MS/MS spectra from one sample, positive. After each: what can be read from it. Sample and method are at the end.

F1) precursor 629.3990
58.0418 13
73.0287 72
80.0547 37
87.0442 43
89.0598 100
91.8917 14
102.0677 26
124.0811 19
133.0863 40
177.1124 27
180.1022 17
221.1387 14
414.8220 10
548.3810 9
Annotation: Low-mass fragments fit 133.0863 C6H13O3+, 89.0598 C4H9O2+, 87.0442 C4H7O2+, 73.0287 C3H5O2+. Eluted at 4.2 min.

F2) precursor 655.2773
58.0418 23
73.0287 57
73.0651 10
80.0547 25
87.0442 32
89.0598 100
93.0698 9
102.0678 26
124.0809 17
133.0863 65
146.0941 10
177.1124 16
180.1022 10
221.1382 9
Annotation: Low-mass fragments fit 133.0863 C6H13O3+, 93.0698 C7H9+, 89.0598 C4H9O2+, 87.0442 C4H7O2+, 73.0651 C4H9O+, 73.0287 C3H5O2+. Eluted at 4.2 min.

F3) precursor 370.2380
69.0703 11 C5H9+
84.0809 14 C5H10N+
86.0967 62 C5H12N+
89.0598 12
90.9768 27
91.8922 12
98.0966 18 C6H12N+
112.0760 23 C6H10NO+
121.0654 7 C8H9O+
135.0444 59 C8H7O2+
136.0479 11
165.0912 12 C10H13O2+
268.2637 7
370.2375 100 C23H32NO3+ precursor
Annotation: C23H32NO3+; most likely C23H31NO3 as [M+H]+. No structure assigned. Likely class: Benzodioxoles. Estimated probability 0.90. Eluted at 6.1 min.
Chance of each structure for C23H31NO3 [M+H]+: O=C(C=CCCCCCCC=Cc1ccc2c(c1)OCO2)N1CCCCC1, p=0.47; not listed, p=0.53

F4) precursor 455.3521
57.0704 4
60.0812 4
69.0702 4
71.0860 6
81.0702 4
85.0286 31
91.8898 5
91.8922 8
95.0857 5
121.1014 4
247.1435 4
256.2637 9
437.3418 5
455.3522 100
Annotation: Losses from the precursor: H2O to 437.3418. Low-mass fragments fit 121.1014 C9H13+, 95.0857 C7H11+, 85.0286 C4H5O2+, 81.0702 C6H9+, 71.0860 C5H11+, 69.0702 C5H9+, 60.0812 C3H10N+, 57.0704 C4H9+. Eluted at 6.7 min.

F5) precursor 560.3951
73.0288 16 C3H5O2+
81.0339 11 C5H5O+
86.0967 11 C5H12N+
87.0442 14 C4H7O2+
89.0598 38
95.0494 18 C6H7O+
105.0703 10 C8H9+
109.1016 13 C8H13+
125.0965 13 C8H13O+
133.0862 36
177.1130 13
180.1022 54 C10H14NO2+
250.0713 10 C12H12NO5+
560.3951 100 C33H54NO6+ precursor
Annotation: Tentative composition C33H54NO6+. Estimated probability 0.58. Eluted at 3.4 min.

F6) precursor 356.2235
81.0701 20 C6H9+
90.9768 39
95.0856 13 C7H11+
107.0858 16 C8H11+
121.1015 18 C9H13+
125.0967 16 C8H13O+
135.1171 13 C10H15+
159.1171 13 C12H15+
168.1023 17 C9H14NO2+
177.1645 21 C13H21+
220.9354 16
292.2248 47 C16H31NNaO2+
321.2057 13
356.2235 100 C17H35NNaO3S+ precursor
Annotation: C17H35NNaO3S+; most likely C17H35NO3S as [M+Na]+. No structure assigned. A better scan would help confirm this. Estimated probability 0.71. Eluted at 4.5 min.

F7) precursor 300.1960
69.0702 6 C5H9+
81.0701 4 C6H9+
83.0858 3 C6H11+
89.0598 7
93.0701 3 C7H9+
95.0856 4 C7H11+
133.0863 6
206.1177 9 C12H16NO2+
249.1848 3
257.1412 4 C16H19NO2+•
258.1490 17 C16H20NO2+
267.1956 7
272.2014 7 C18H26NO+
300.1960 100 C19H26NO2+ precursor
Annotation: C19H26NO2+; most likely C19H25NO2 as [M+H]+. No structure assigned. Estimated probability 0.72. Eluted at 4.7 min.
Chance of each structure for C19H25NO2 [M+H]+: C=CCC12C=CCCC3C(=O)N4CC(C)C(CC4C31C)C2=O, p=0.09; CC(C)C1CC(=O)C2=C3NC(=O)C4CCCC(C)(CC=C21)C34 (in silico), p=0.05; not listed, p=0.86

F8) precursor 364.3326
57.0704 12 C4H9+
71.0859 10 C5H11+
81.0701 3 C6H9+
85.1014 6 C6H13+
90.9768 3
95.0856 5 C7H11+
109.1014 5 C8H13+
123.1171 3 C9H15+
241.2163 61
242.2194 12
280.2998 4 C19H38N+
294.3157 24 C20H40N+
295.3198 3
364.3325 100 C22H42N3O+ precursor
Annotation: Tentative composition C22H42N3O+. Estimated probability 0.65. Eluted at 5.9 min.

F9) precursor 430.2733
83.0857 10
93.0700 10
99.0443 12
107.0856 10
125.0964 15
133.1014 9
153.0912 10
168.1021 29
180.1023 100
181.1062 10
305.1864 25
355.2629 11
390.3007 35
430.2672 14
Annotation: Low-mass fragments fit 133.1014 C10H13+, 125.0964 C8H13O+, 107.0856 C8H11+, 99.0443 C5H7O2+, 93.0700 C7H9+, 83.0857 C6H11+. Eluted at 3.7 min.

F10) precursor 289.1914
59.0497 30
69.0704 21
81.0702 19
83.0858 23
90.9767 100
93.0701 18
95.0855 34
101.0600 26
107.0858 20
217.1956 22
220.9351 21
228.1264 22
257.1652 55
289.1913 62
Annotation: Losses from the precursor: CH4O to 257.1652. Low-mass fragments fit 107.0858 C8H11+, 101.0600 C5H9O2+, 95.0855 C7H11+, 93.0701 C7H9+, 83.0858 C6H11+, 81.0702 C6H9+, 69.0704 C5H9+, 59.0497 C3H7O+. Eluted at 4.2 min.

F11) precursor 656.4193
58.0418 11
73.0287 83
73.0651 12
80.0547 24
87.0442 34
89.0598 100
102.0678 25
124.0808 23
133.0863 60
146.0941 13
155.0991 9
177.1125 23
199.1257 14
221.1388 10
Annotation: Low-mass fragments fit 133.0863 C6H13O3+, 89.0598 C4H9O2+, 87.0442 C4H7O2+, 73.0651 C4H9O+, 73.0287 C3H5O2+. Eluted at 4.1 min.

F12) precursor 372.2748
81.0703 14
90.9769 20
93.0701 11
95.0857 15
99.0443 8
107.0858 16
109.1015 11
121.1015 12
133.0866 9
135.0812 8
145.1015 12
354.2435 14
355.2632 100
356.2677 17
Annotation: C20H38NO5+; most likely C20H34O5 as [M+NH4]+. No structure assigned. Some main peaks are unassigned, so the spectrum may be mixed. Eluted at 4.5 min.

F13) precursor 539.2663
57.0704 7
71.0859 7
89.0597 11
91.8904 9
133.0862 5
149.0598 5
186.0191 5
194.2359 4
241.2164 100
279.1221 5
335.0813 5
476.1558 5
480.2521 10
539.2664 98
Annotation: Low-mass fragments fit 89.0597 C4H9O2+, 71.0859 C5H11+, 57.0704 C4H9+. Eluted at 5.9 min.

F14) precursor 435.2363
81.0338 21 C5H5O+
81.0702 21 C6H9+
83.0858 18 C6H11+
93.0700 22 C7H9+
95.0856 23 C7H11+
97.0650 18 C6H9O+
119.0858 18 C9H11+
121.1015 25 C9H13+
125.0963 25 C8H13O+
133.1014 17 C10H13+
147.0447 16 C9H7O2+
263.2011 15 C17H27O2+
401.2540 21
435.2354 100 C22H36NaO7+ precursor
Annotation: C22H36NaO7+; most likely C22H36O7 as [M+Na]+. No structure assigned. This ion alone may not settle the call. Estimated probability 0.80. Eluted at 4.1 min.

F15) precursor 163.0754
55.0549 12 C4H7+
57.0705 20
89.0600 23
91.8906 10
98.0606 7
100.0245 16
105.0338 100 C7H5O+
116.9041 7
118.0862 9
121.9202 7
134.0816 7
141.8859 7
163.0759 19 C10H11O2+ precursor
Annotation: C10H11O2+; most likely C10H10O2 as [M+H]+. No structure assigned. Estimated probability 0.81. Eluted at 4.9 min.
Chance of each structure for C10H10O2 [M+H]+: 3-methyl-2,4-benzodioxepine, CC1OC=c2ccccc2=CO1, p=0.28; Allyl benzoate, C=CCOC(=O)c1ccccc1, p=0.12; 1-hexa-1,3,5-triynoxybutan-2-ol, C#CC#CC#COCC(O)CC, p=0.12; not listed, p=0.48

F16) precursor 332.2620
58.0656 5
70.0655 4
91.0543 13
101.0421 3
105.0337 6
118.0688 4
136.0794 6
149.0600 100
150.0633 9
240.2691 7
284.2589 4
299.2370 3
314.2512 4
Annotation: Low-mass fragments fit 91.0543 C7H7+. Tentative formulas, best first: C18H38NO2S+ 0.48. Eluted at 5.8 min.

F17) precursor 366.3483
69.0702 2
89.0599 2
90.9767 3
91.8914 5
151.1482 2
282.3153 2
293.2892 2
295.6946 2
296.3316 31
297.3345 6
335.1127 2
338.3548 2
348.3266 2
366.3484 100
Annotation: Low-mass fragments fit 151.1482 C11H19+, 89.0599 C4H9O2+, 69.0702 C5H9+. Tentative formulas, best first: C22H44N3O+ 0.26. Eluted at 6.3 min.

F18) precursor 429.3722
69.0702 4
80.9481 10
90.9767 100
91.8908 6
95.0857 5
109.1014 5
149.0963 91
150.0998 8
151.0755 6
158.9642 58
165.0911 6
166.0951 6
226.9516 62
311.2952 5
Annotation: Low-mass fragments fit 149.0963 C10H13O+, 109.1014 C8H13+, 95.0857 C7H11+. Eluted at 6.3 min.

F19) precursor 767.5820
91.8919 16
95.0856 11 C7H11+
149.1333 8 C11H17+
161.1325 8 C12H17+
175.1486 6 C13H19+
195.1388 6 C12H19O2+
215.1799 9 C16H23+
339.2691 11 C24H35O+
340.2706 7
357.2791 100 C24H37O2+
358.2827 19
475.3700 6
476.0557 6
599.6639 6
Annotation: C48H79O7+; most likely C48H78O7 as [M+H]+. No structure assigned. Likely class: Steroids and steroid derivatives. Estimated probability 0.80. Eluted at 7.5 min.

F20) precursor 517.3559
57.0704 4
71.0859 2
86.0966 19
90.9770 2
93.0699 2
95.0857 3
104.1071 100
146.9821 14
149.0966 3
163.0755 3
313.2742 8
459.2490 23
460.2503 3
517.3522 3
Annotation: Low-mass fragments fit 104.1071 C5H14NO+, 86.0966 C5H12N+. Eluted at 5.3 min.

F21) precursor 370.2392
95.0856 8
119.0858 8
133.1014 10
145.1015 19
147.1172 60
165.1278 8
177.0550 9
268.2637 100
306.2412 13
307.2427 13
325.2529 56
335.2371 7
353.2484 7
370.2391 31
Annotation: Low-mass fragments fit 165.1278 C11H17O+, 147.1172 C11H15+, 145.1015 C11H13+, 133.1014 C10H13+, 119.0858 C9H11+, 95.0856 C7H11+. Eluted at 4.8 min.

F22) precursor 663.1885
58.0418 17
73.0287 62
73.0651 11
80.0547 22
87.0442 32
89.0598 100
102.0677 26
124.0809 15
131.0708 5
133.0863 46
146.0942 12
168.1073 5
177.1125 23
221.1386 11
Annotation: Low-mass fragments fit 133.0863 C6H13O3+, 131.0708 C6H11O3+, 89.0598 C4H9O2+, 87.0442 C4H7O2+, 73.0651 C4H9O+, 73.0287 C3H5O2+. Eluted at 4.1 min.

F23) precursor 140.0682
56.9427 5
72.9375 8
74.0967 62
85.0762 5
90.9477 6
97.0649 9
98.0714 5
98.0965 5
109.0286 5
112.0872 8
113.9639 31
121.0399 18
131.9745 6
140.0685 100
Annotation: Low-mass fragments fit 98.0714 C4H8N3+. Eluted at 5.0 min.

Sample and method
Species: Homo sapiens
Acquired on: Q Exactive
Study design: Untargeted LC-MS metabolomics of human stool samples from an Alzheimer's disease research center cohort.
Material: stool
Project: U19 Stanford ADRC Samples
